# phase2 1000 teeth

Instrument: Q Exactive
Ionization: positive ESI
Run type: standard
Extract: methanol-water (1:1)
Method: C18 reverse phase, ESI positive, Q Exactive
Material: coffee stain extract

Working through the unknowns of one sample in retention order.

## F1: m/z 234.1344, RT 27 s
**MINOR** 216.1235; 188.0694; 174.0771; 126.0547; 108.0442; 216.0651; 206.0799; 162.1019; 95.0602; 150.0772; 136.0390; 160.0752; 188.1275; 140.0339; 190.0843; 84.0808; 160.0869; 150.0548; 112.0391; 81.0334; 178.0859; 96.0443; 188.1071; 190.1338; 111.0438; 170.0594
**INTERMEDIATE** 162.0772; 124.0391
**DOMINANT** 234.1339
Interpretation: Ion formula probably C11H16N5O+. This spectrum alone may not be enough to confirm it.
Peaks:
- m/z 234.1339 C11H16N5O+ (precursor)
- m/z 216.1235 C11H14N5+ (loss of H2O)
- m/z 188.0694 C9H8N4O+•
- m/z 174.0771 C8H8N5+ (loss of C3H8O)
- m/z 162.1019 C9H12N3+ (loss of C2H4N2O)
- m/z 162.0772 C7H8N5+ (loss of C4H8O)
- m/z 160.0869 C9H10N3+ (loss of C2H6N2O)
- m/z 150.0772 C6H8N5+ (loss of C5H8O)
- m/z 108.0442 C6H6NO+ (loss of C5H10N4)
- m/z 96.0443 C5H6NO+ (loss of C6H10N4)
- m/z 95.0602 C5H7N2+ (loss of C6H9N3O)
- m/z 84.0808 C5H10N+ (loss of C6H6N4O)
- m/z 81.0334 C5H5O+ (loss of C6H11N5)
Candidates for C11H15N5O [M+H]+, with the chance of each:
- 2-methyl-4-[(9-methylpurin-6-yl)amino]but-2-en-1-ol, CC(=CCNc1ncnc2c1ncn2C)CO (0.23)
- 2-methyl-4-[(7-methylpurin-6-yl)amino]but-2-en-1-ol, CC(=CCNc1ncnc2ncn(C)c12)CO (0.03)
- CC(=CCNc1ncn(C)c2ncnc1-2)CO (in silico) (0.03)
- other (0.71)

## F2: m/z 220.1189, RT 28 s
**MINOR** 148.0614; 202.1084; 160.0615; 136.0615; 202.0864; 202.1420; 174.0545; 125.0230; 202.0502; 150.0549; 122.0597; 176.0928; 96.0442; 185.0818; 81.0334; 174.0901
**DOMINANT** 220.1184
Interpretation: Likely Zeatin, CC(=CCNc1nc[nH]c2ncnc1-2)CO (C10H13N5O, [M+H]+). Class: Imidazopyrimidines.
Peaks:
- m/z 220.1184 C10H14N5O+ (precursor)
- m/z 202.1084 C10H12N5+ (loss of H2O)
- m/z 185.0818 C10H9N4+ (loss of H2O + NH3)
- m/z 176.0928 C8H10N5+ (loss of C2H4O)
- m/z 160.0615 C7H6N5+ (loss of C3H8O)
- m/z 148.0614 C6H6N5+ (loss of C4H8O)
- m/z 136.0615 C5H6N5+ protonated adenine
- m/z 122.0597 C7H8NO+ (loss of C3H6N4)
- m/z 96.0442 C5H6NO+ (loss of C5H8N4)
- m/z 81.0334 C5H5O+ (loss of C5H9N5)
Candidates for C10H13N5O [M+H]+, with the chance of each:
- Zeatin, CC(=CCNc1nc[nH]c2ncnc1-2)CO (0.86)
- other (0.14)

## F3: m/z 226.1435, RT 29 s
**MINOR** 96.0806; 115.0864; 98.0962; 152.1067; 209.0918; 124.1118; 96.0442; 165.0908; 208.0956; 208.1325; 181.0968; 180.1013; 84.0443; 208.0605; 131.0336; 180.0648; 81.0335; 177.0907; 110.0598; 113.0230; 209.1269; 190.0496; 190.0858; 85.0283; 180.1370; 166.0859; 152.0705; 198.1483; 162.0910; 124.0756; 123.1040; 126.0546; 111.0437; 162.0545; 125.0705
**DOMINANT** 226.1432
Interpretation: C12H20NO3+; most likely C12H19NO3 as [M+H]+. No structure assigned.
Peaks:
- m/z 226.1432 C12H20NO3+ (precursor)
- m/z 208.1325 C12H18NO2+ (loss of H2O)
- m/z 198.1483 C11H20NO2+ (loss of CO)
- m/z 180.1370 C11H18NO+ (loss of CH2O2)
- m/z 180.1013 C10H14NO2+ (loss of C2H6O)
- m/z 177.0907 C11H13O2+ (loss of CH7NO)
- m/z 166.0859 C9H12NO2+ (loss of C3H8O)
- m/z 165.0908 C10H13O2+ (loss of C2H7NO)
- m/z 162.0910 C10H12NO+ (loss of C2H8O2)
- m/z 152.1067 C9H14NO+ (loss of C3H6O2)
- m/z 152.0705 C8H10NO2+ (loss of C4H10O)
- m/z 126.0546 C6H8NO2+ (loss of C6H12O)
- m/z 124.1118 C8H14N+ (loss of C4H6O3)
- m/z 124.0756 C7H10NO+ (loss of C5H10O2)
- m/z 113.0230 C5H5O3+ (loss of C7H15N)
- m/z 111.0437 C6H7O2+ (loss of C6H13NO)
- m/z 110.0598 C6H8NO+ (loss of C6H12O2)
- m/z 98.0962 C6H12N+ (loss of C6H8O3)
- m/z 96.0806 C6H10N+ (loss of C6H10O3)
- m/z 96.0442 C5H6NO+ (loss of C7H14O2)
- m/z 85.0283 C4H5O2+ (loss of C8H15NO)
- m/z 84.0443 C4H6NO+ (loss of C8H14O2)
- m/z 81.0335 C5H5O+ (loss of C7H15NO2)

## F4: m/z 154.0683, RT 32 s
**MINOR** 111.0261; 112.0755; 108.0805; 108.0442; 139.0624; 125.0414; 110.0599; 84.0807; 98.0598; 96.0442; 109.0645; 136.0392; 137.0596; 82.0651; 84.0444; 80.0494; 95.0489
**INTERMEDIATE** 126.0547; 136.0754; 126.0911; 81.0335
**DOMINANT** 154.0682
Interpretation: Small ions: 108.0805 C7H10N+. Formula: undetermined. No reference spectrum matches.

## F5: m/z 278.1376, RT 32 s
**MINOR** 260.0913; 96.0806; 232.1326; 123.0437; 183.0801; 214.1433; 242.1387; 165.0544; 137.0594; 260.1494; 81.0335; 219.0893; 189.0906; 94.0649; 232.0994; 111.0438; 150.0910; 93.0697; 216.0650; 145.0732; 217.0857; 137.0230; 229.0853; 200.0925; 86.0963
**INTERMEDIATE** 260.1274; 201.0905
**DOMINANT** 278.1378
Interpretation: C15H20NO4+; most likely C15H19NO4 as [M+H]+. No structure assigned.
Peaks:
- m/z 278.1378 C15H20NO4+ (precursor)
- m/z 260.1274 C15H18NO3+ (loss of H2O)
- m/z 232.1326 C14H18NO2+ (loss of CH2O2)
- m/z 229.0853 C14H13O3+ (loss of CH7NO)
- m/z 217.0857 C13H13O3+ (loss of C2H7NO)
- m/z 216.0650 C12H10NO3+ (loss of C3H10O)
- m/z 201.0905 C13H13O2+ (loss of C2H7NO2)
- m/z 189.0906 C12H13O2+ (loss of C3H7NO2)
- m/z 183.0801 C13H11O+ (loss of C2H9NO3)
- m/z 165.0544 C9H9O3+ (loss of C6H11NO)
- m/z 150.0910 C9H12NO+ (loss of C6H8O3)
- m/z 137.0594 C8H9O2+ (loss of C7H11NO2)
- m/z 137.0230 C7H5O3+ (loss of C8H15NO)
- m/z 123.0437 C7H7O2+ (loss of C8H13NO2)
- m/z 111.0438 C6H7O2+ (loss of C9H13NO2)
- m/z 96.0806 C6H10N+ (loss of C9H10O4)
- m/z 94.0649 C6H8N+ (loss of C9H12O4)
- m/z 93.0697 C7H9+ (loss of C8H11NO4)
- m/z 86.0963 C5H12N+ (loss of C10H8O4)
- m/z 81.0335 C5H5O+ (loss of C10H15NO3)

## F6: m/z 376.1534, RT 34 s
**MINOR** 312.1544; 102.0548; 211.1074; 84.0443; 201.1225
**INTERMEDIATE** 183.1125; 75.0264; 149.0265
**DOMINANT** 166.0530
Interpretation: C15H26N3O6S+; most likely C15H25N3O6S as [M+H]+. No structure assigned.
Peaks:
- m/z 312.1544 C14H22N3O5+ (loss of CH4OS)
- m/z 211.1074 C10H15N2O3+ (loss of C5H11NO3S)
- m/z 201.1225 C9H17N2O3+ (loss of C6H9NO3S)
- m/z 183.1125 C9H15N2O2+ (loss of C6H11NO4S)
- m/z 166.0530 C5H12NO3S+
- m/z 149.0265 C5H9O3S+
- m/z 102.0548 C4H8NO2+
- m/z 84.0443 C4H6NO+
- m/z 75.0264 C3H7S+
Candidates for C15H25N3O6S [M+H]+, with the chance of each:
- CC(C)C(NC(=O)C1CCC(=O)N1)C(=O)NC(CCS(C)=O)C(=O)O (in silico) (0.14)
- other (0.86)

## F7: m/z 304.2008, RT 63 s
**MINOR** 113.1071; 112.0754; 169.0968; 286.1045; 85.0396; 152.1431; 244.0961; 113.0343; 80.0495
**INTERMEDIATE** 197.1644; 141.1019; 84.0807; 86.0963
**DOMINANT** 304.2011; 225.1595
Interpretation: Ion formula probably C17H26N3O2+. Another ion of the same compound would help confirm this.
Peaks:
- m/z 304.2011 C17H26N3O2+ (precursor)
- m/z 225.1595 C12H21N2O2+ (loss of C5H5N)
- m/z 197.1644 C11H21N2O+ (loss of C6H5NO)
- m/z 169.0968 C8H13N2O2+ (loss of C9H13N)
- m/z 152.1431 C10H18N+ (loss of C7H8N2O2)
- m/z 141.1019 C7H13N2O+ (loss of C10H13NO)
- m/z 113.1071 C6H13N2+ (loss of C11H13NO2)
- m/z 113.0343 C4H5N2O2+ (loss of C13H21N)
- m/z 112.0754 C6H10NO+ (loss of C11H16N2O)
- m/z 86.0963 C5H12N+
- m/z 85.0396 C3H5N2O+
- m/z 84.0807 C5H10N+
- m/z 80.0495 C5H6N+

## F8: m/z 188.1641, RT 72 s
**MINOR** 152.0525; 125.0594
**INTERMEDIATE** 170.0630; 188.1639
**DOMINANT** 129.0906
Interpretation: C10H22NO2+; most likely C10H22NO2 as [M]+. No structure assigned.
Peaks:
- m/z 188.1639 C10H22NO2+ (precursor)
- m/z 129.0906 C7H13O2+ (loss of C3H9N)
Candidates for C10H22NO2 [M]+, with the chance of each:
- trimethyl(2-pentanoyloxyethyl)azanium, CCCCC(=O)OCC[N+](C)(C)C (0.18)
- trimethyl-[2-(3-methylbutanoyloxy)ethyl]azanium, CC(C)CC(=O)OCC[N+](C)(C)C (0.16)
- other (0.66)

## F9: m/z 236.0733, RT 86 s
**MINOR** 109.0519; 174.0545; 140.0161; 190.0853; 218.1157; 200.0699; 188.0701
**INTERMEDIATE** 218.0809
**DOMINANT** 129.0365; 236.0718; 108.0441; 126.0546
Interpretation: Ranked ion formulas (unconfirmed): C12H14NO2S+ (score 0.89, explains 87%). The first would be C12H13NO2S as [M+H]+. Assuming C12H14NO2S+: peaks explained: 200.0699 C12H10NO2+, 190.0853 C11H12NO2+, 188.0701 C11H10NO2+, 174.0545 C10H8NO2+, 140.0161 C6H6NOS+, 129.0365 C6H9OS+, 126.0546 C6H8NO2+, 108.0441 C6H6NO+. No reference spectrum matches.

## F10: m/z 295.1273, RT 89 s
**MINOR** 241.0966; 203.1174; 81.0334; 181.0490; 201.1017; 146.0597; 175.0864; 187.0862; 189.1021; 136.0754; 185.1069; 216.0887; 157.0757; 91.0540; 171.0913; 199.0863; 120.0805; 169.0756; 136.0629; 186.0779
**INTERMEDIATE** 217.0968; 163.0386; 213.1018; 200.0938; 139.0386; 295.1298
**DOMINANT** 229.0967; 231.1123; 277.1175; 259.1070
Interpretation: Ion formula probably C12H20N2NaO5+. Another ion of the same compound would help confirm this.

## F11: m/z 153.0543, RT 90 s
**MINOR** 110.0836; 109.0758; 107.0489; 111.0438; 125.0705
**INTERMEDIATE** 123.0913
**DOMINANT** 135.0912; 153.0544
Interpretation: Composition C8H9O3+; not identified further. This scan alone may not settle the call.

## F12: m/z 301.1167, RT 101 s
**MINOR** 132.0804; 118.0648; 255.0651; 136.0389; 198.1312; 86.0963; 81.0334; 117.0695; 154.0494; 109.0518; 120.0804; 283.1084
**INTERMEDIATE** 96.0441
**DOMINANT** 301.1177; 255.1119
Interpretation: C16H17N2O4+; most likely C16H17N2O4 as [M]+. No structure assigned.
Peaks:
- m/z 301.1177 C16H17N2O4+ (precursor)
- m/z 283.1084 C16H15N2O3+ (loss of H2O)
- m/z 255.1119 C15H15N2O2+ (loss of CH2O2)
- m/z 255.0651 C15H11O4+ (loss of CH6N2)
- m/z 154.0494 C7H8NO3+ (loss of C9H9NO)
- m/z 136.0389 C7H6NO2+ (loss of C9H11NO2)
- m/z 132.0804 C9H10N+ (loss of C7H7NO4)
- m/z 120.0804 C8H10N+ (loss of C8H7NO4)
- m/z 118.0648 C8H8N+ (loss of C8H9NO4)
- m/z 117.0695 C9H9+ (loss of C7H8N2O4)
- m/z 96.0441 C5H6NO+
- m/z 81.0334 C5H5O+
Candidates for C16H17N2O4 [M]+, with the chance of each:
- O=C(C[n+]1cccc(O)c1)NC(Cc1ccccc1)C(=O)O (in silico) (0.20)
- other (0.80)

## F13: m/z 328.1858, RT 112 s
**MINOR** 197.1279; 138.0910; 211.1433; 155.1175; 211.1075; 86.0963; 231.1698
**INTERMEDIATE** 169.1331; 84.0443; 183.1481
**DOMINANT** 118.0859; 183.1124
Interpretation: C15H26N3O5+; most likely C15H25N3O5 as [M+H]+. No structure assigned.
Peaks:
- m/z 231.1698 C11H23N2O3+ (loss of C4H3NO2)
- m/z 211.1433 C11H19N2O2+ (loss of C4H7NO3)
- m/z 211.1075 C10H15N2O3+ (loss of C5H11NO2)
- m/z 197.1279 C10H17N2O2+ (loss of C5H9NO3)
- m/z 183.1481 C10H19N2O+ (loss of C5H7NO4)
- m/z 183.1124 C9H15N2O2+ (loss of C6H11NO3)
- m/z 169.1331 C9H17N2O+ (loss of C6H9NO4)
- m/z 155.1175 C8H15N2O+ (loss of C7H11NO4)
- m/z 138.0910 C8H12NO+ (loss of C7H14N2O4)
- m/z 118.0859 C5H12NO2+
- m/z 86.0963 C5H12N+
- m/z 84.0443 C4H6NO+
Candidates, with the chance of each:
- CC(C)C(NC(=O)C(NC(=O)C1CCC(=O)N1)C(C)C)C(=O)O as [M+H]+ (in silico) (0.19)
- Glu-Val-Val, CC(C)C(NC(=O)C(NC(=O)C(N)CCC(=O)O)C(C)C)C(=O)O as [M+H-H2O]+ (0.03)
- other (0.78)

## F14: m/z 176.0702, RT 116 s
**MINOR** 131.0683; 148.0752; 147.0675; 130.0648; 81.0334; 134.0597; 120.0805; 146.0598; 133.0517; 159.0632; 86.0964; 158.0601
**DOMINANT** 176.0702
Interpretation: Composition C10H10NO2+; not identified further.
Peaks:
- m/z 176.0702 C10H10NO2+ (precursor)
- m/z 158.0601 C10H8NO+ (loss of H2O)
- m/z 148.0752 C9H10NO+ (loss of CO)
- m/z 147.0675 C9H9NO+•
- m/z 146.0598 C9H8NO+ (loss of CH2O)
- m/z 134.0597 C8H8NO+ (loss of C2H2O)
- m/z 130.0648 C9H8N+ (loss of CH2O2)
- m/z 120.0805 C8H10N+ (loss of C2O2)
- m/z 81.0334 C5H5O+ (loss of C5H5NO)

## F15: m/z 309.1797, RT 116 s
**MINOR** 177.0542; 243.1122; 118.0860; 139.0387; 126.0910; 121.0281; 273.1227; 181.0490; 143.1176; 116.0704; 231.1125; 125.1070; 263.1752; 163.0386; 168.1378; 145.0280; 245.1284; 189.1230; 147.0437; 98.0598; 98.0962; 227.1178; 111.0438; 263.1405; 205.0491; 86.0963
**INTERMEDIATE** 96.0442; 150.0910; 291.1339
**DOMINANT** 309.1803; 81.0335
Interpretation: C16H25N2O4+; most likely C16H24N2O4 as [M+H]+. No structure assigned.
Peaks:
- m/z 309.1803 C16H25N2O4+ (precursor)
- m/z 263.1752 C15H23N2O2+ (loss of CH2O2)
- m/z 245.1284 C14H17N2O2+ (loss of C2H8O2)
- m/z 243.1122 C14H15N2O2+ (loss of C2H10O2)
- m/z 231.1125 C13H15N2O2+ (loss of C3H10O2)
- m/z 227.1178 C14H15N2O+ (loss of C2H10O3)
- m/z 189.1230 C8H17N2O3+ (loss of C8H8O)
- m/z 181.0490 C9H9O4+ (loss of C7H16N2)
- m/z 177.0542 C10H9O3+ (loss of C6H16N2O)
- m/z 168.1378 C10H18NO+ (loss of C6H7NO3)
- m/z 163.0386 C9H7O3+ (loss of C7H18N2O)
- m/z 150.0910 C9H12NO+ (loss of C7H13NO3)
- m/z 147.0437 C9H7O2+ (loss of C7H18N2O2)
- m/z 145.0280 C9H5O2+ (loss of C7H20N2O2)
- m/z 143.1176 C7H15N2O+ (loss of C9H10O3)
- m/z 139.0387 C7H7O3+ (loss of C9H18N2O)
- m/z 126.0910 C7H12NO+ (loss of C9H13NO3)
- m/z 125.1070 C7H13N2+ (loss of C9H12O4)
- m/z 121.0281 C7H5O2+ (loss of C9H20N2O2)
- m/z 118.0860 C5H12NO2+ (loss of C11H13NO2)
- m/z 116.0704 C5H10NO2+ (loss of C11H15NO2)
- m/z 111.0438 C6H7O2+ (loss of C10H18N2O2)
- m/z 98.0962 C6H12N+
- m/z 98.0598 C5H8NO+
- m/z 96.0442 C5H6NO+
- m/z 86.0963 C5H12N+
- m/z 81.0335 C5H5O+

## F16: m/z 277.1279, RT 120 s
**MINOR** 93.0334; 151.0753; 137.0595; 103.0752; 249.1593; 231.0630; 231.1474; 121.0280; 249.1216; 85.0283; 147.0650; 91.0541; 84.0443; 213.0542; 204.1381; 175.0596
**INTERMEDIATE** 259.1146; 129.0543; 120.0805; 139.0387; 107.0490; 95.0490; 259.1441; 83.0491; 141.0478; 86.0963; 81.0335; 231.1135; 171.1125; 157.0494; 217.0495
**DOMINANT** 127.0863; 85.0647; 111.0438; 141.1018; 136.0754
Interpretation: Small ions: 171.1125 C8H15N2O2+, 157.0494 C7H9O4+, 147.0650 C6H11O4+, 141.1018 C7H13N2O+, 136.0754 C8H10NO+, 129.0543 C6H9O3+, 127.0863 C6H11N2O+, 120.0805 C8H10N+, 111.0438 C6H7O2+, 103.0752 C5H11O2+, 95.0490 C6H7O+, 86.0963 C5H12N+, 85.0647 C5H9O+, 85.0283 C4H5O2+, 84.0443 C4H6NO+, 83.0491 C5H7O+, 81.0335 C5H5O+. Ranked ion formulas (unconfirmed): C13H17N4O3+ (score 0.47, explains 76%). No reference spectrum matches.
